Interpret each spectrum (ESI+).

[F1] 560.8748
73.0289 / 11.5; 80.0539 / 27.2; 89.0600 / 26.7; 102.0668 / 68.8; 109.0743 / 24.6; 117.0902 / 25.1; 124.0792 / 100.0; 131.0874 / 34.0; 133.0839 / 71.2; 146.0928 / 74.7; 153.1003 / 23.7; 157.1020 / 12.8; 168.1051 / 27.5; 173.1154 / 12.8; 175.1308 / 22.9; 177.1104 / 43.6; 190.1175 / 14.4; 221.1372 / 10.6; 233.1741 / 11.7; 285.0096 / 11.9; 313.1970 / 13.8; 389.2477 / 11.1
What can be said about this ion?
Low-mass fragments fit 157.1020 C12H13+, 89.0600 C4H9O2+, 73.0289 C3H5O2+. Often a marker: 89.0600 (polyethylene glycol unit); isomers are possible. Eluted at 413 s.

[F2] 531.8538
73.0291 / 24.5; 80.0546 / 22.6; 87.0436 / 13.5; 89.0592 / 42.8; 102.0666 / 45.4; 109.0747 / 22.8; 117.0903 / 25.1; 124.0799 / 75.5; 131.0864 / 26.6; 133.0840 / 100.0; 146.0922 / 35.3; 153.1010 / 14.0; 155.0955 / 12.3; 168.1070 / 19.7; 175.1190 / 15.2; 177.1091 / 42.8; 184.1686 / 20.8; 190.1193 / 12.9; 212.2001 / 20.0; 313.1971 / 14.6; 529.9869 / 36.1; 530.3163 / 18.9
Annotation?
Low-mass fragments fit 146.0922 C5H12N3O2+, 131.0864 C10H11+, 89.0592 C4H9O2+, 87.0436 C4H7O2+, 73.0291 C3H5O2+. Often a marker: 89.0592 (polyethylene glycol unit); isomers are possible. Eluted at 400 s.

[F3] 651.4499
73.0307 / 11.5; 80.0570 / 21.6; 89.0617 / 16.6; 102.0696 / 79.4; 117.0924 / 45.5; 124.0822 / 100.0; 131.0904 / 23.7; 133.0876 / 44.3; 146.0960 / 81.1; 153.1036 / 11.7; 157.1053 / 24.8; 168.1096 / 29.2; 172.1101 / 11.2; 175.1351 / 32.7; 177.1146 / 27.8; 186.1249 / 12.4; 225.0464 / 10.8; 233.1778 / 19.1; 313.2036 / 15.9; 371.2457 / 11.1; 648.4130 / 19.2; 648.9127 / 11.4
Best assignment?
Low-mass fragments fit 146.0960 C10H12N+. Eluted at 407 s.

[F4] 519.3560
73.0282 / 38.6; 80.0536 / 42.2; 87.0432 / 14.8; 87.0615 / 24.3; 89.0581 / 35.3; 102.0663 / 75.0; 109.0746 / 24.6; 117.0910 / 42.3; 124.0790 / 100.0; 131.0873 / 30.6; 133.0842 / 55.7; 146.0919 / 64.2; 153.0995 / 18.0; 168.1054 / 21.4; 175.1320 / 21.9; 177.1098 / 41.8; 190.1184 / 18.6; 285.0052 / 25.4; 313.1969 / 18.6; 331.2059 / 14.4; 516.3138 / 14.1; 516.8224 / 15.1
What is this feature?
Low-mass fragments fit 146.0919 C5H12N3O2+, 87.0432 C4H7O2+, 73.0282 C3H5O2+. Eluted at 414 s.

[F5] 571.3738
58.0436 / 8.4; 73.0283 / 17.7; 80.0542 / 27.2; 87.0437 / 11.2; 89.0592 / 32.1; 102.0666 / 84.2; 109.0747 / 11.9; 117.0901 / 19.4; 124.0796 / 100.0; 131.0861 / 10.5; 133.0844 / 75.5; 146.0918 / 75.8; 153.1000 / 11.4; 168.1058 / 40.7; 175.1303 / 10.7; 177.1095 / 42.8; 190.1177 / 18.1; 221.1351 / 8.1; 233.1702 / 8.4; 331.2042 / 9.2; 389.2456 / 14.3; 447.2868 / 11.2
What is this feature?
Low-mass fragments fit 146.0918 C5H12N3O2+, 131.0861 C10H11+, 89.0592 C4H9O2+, 87.0437 C4H7O2+, 73.0283 C3H5O2+. Often a marker: 89.0592 (polyethylene glycol unit); isomers are possible. Eluted at 414 s.

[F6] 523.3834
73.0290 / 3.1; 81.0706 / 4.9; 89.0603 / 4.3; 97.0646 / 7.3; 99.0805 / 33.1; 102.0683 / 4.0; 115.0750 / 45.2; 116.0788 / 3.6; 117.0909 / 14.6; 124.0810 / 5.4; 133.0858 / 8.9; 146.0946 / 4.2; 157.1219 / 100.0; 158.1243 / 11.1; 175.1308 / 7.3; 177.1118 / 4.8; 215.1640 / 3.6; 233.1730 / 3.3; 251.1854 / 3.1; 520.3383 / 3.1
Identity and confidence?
Ranked ion formulas (unconfirmed): C27H55O9+, score 0.50. Eluted at 410 s.

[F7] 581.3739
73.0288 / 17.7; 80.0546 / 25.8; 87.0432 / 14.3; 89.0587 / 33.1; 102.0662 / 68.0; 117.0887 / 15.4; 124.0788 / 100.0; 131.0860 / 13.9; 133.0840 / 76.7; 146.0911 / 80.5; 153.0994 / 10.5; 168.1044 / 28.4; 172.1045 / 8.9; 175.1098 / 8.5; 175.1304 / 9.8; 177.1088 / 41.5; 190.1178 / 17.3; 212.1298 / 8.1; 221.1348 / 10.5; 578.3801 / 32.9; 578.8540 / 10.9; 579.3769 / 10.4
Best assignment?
Low-mass fragments fit 131.0860 C10H11+, 87.0432 C4H7O2+, 73.0288 C3H5O2+. Eluted at 401 s.

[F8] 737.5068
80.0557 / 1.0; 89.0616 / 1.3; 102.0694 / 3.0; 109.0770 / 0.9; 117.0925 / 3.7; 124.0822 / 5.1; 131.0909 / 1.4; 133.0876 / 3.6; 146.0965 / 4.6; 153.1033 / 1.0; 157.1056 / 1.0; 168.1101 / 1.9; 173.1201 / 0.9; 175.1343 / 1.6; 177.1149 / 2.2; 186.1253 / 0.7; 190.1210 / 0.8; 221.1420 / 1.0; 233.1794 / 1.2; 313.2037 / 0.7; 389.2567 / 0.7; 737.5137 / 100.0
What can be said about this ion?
Low-mass fragments fit 153.1033 C8H13N2O+, 146.0965 C10H12N+, 109.0770 C6H9N2+. Eluted at 407 s.

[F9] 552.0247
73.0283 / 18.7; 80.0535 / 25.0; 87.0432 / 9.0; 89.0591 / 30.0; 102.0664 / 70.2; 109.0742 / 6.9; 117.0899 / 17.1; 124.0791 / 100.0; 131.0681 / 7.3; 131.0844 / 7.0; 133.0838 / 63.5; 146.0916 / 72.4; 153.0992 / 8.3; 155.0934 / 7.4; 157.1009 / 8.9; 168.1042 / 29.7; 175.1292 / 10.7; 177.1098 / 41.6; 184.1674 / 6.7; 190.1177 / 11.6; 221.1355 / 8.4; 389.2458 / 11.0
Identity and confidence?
Low-mass fragments fit 157.1009 C12H13+, 89.0591 C4H9O2+, 87.0432 C4H7O2+, 73.0283 C3H5O2+. Often a marker: 89.0591 (polyethylene glycol unit); isomers are possible. Eluted at 403 s.

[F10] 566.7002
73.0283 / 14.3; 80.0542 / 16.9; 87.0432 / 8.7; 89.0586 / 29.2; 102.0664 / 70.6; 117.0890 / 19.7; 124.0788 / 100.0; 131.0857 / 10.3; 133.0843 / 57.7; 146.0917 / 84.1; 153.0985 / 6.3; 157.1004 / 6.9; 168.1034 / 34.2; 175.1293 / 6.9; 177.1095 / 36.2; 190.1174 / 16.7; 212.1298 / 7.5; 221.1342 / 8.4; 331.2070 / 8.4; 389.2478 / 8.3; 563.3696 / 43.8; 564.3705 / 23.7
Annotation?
Low-mass fragments fit 146.0917 C5H12N3O2+, 131.0857 C10H11+, 87.0432 C4H7O2+, 73.0283 C3H5O2+. Eluted at 402 s.

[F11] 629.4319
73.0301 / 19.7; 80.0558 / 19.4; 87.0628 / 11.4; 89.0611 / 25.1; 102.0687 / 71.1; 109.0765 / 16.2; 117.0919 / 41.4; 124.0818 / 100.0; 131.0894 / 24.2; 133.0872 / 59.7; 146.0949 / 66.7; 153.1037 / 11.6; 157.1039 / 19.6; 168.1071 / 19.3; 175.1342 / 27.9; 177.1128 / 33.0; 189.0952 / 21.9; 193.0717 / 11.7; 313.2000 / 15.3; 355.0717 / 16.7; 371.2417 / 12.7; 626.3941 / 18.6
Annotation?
Low-mass fragments fit 117.0919 C6H13O2+, 109.0765 C6H9N2+. Eluted at 409 s.

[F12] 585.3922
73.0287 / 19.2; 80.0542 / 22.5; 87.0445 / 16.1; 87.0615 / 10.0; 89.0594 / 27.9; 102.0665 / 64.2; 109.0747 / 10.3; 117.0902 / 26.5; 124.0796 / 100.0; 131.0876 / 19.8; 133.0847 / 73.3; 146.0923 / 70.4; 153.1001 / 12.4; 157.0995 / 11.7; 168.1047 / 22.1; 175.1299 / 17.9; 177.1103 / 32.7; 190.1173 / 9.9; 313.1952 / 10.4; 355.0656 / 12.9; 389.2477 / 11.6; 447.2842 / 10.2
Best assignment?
Low-mass fragments fit 146.0923 C5H12N3O2+, 89.0594 C4H9O2+, 87.0445 C4H7O2+, 73.0287 C3H5O2+. Often a marker: 89.0594 (polyethylene glycol unit); isomers are possible. Eluted at 412 s.

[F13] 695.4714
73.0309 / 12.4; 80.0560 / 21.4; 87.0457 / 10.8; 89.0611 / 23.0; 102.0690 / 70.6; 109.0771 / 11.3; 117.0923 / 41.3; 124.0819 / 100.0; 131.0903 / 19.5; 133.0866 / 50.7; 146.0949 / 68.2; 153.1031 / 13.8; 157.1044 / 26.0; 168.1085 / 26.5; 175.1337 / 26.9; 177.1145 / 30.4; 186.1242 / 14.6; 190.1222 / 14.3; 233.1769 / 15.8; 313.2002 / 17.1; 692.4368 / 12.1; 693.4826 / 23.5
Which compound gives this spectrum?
Low-mass fragments fit 153.1031 C8H13N2O+, 109.0771 C6H9N2+. Eluted at 405 s.

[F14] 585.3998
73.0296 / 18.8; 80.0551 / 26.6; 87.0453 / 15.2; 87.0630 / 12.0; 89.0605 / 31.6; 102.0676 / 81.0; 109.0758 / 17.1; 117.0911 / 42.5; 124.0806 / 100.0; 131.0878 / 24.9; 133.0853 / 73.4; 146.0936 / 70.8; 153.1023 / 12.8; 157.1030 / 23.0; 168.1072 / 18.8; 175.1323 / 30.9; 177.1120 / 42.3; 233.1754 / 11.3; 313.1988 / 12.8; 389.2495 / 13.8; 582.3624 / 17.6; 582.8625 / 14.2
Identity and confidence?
Best ion formula, uncertain: C32H57O9+. Confidence 0.56. Eluted at 411 s.

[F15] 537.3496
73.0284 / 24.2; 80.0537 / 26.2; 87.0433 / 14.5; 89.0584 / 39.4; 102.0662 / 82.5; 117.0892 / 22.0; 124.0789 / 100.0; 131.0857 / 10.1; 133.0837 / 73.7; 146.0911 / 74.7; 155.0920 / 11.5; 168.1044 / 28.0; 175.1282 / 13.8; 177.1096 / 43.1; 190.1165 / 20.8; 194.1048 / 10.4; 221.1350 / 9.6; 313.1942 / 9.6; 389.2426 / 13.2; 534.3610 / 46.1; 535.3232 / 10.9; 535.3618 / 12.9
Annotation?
Low-mass fragments fit 131.0857 C10H11+, 102.0662 C3H8N3O+, 87.0433 C4H7O2+, 73.0284 C3H5O2+. Eluted at 403 s.

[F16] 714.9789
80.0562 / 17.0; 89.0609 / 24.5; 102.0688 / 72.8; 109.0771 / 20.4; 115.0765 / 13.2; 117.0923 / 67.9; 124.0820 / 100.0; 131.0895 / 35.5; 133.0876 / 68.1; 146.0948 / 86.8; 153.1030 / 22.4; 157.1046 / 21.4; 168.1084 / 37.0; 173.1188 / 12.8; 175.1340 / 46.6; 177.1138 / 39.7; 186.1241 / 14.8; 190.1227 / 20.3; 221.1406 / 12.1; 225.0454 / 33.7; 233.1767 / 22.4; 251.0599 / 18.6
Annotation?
Low-mass fragments fit 153.1030 C8H13N2O+, 109.0771 C6H9N2+. Eluted at 406 s.

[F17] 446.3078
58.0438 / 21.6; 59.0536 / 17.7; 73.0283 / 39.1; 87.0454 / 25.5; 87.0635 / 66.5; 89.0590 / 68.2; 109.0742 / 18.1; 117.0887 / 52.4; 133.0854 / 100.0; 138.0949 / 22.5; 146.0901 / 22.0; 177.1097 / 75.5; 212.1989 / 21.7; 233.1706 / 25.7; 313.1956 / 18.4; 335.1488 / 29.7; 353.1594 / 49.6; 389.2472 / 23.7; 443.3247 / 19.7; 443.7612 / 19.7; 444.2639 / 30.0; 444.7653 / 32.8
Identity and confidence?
Low-mass fragments fit 89.0590 C4H9O2+, 73.0283 C3H5O2+. Often a marker: 89.0590 (polyethylene glycol unit); isomers are possible. Eluted at 400 s.

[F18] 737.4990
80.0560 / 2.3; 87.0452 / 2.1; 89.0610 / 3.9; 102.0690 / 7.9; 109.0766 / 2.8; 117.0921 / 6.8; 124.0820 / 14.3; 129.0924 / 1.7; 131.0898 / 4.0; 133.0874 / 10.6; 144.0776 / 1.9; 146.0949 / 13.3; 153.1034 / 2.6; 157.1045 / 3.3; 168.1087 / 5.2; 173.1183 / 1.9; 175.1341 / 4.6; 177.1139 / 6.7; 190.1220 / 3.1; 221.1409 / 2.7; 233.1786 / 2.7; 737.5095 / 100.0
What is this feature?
Low-mass fragments fit 173.1183 C9H17O3+, 117.0921 C6H13O2+, 109.0766 C6H9N2+. Eluted at 406 s.

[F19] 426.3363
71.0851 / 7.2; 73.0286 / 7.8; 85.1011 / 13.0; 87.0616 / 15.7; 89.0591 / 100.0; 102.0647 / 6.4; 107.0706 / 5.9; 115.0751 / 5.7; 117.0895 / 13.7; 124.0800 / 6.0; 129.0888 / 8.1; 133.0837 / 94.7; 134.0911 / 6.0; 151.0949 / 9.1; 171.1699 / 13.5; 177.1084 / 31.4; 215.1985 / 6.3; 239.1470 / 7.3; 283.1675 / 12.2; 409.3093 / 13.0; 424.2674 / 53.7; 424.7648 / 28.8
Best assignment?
Precursor loses NH3 to 409.3093. Low-mass fragments fit 107.0706 C4H11O3+, 89.0591 C4H9O2+, 85.1011 C6H13+, 73.0286 C3H5O2+, 71.0851 C5H11+. Often a marker: 89.0591 (polyethylene glycol unit); isomers are possible. Eluted at 402 s.

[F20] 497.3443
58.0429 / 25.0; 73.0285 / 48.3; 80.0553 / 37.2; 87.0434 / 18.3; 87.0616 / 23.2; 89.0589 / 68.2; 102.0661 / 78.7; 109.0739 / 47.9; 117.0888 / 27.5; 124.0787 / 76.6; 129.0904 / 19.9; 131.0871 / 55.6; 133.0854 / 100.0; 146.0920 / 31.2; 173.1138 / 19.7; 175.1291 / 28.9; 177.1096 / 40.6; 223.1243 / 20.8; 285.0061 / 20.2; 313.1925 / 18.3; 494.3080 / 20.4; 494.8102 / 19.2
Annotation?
Low-mass fragments fit 146.0920 C5H12N3O2+, 102.0661 C3H8N3O+, 89.0589 C4H9O2+, 87.0434 C4H7O2+, 73.0285 C3H5O2+. Often a marker: 89.0589 (polyethylene glycol unit); isomers are possible. Eluted at 413 s.

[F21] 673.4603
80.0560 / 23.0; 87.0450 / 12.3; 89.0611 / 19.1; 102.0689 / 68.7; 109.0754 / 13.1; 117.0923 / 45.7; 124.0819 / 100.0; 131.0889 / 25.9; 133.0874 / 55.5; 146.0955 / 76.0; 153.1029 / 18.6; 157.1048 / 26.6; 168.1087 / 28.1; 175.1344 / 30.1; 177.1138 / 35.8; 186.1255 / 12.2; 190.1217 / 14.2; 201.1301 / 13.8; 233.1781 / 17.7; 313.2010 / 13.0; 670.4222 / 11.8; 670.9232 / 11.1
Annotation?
Low-mass fragments fit 153.1029 C8H13N2O+, 109.0754 C6H9N2+, 87.0450 C4H7O2+. Eluted at 405 s.

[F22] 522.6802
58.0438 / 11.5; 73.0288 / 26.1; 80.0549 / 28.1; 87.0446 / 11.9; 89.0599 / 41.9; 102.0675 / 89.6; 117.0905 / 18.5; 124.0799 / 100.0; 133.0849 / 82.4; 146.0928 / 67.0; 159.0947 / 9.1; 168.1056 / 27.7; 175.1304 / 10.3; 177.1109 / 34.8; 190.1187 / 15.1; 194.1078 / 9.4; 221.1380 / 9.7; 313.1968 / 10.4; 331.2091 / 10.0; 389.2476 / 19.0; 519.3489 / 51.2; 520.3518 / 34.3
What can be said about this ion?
Low-mass fragments fit 89.0599 C4H9O2+, 87.0446 C4H7O2+, 73.0288 C3H5O2+. Often a marker: 89.0599 (polyethylene glycol unit); isomers are possible. Eluted at 404 s.

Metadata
Source given for the study: food metagenome
Acquired on: maXis
Extract: ethanol
Method: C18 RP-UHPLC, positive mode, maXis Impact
Dataset: GFOP - Food - Plate8 normalLQ
Accession: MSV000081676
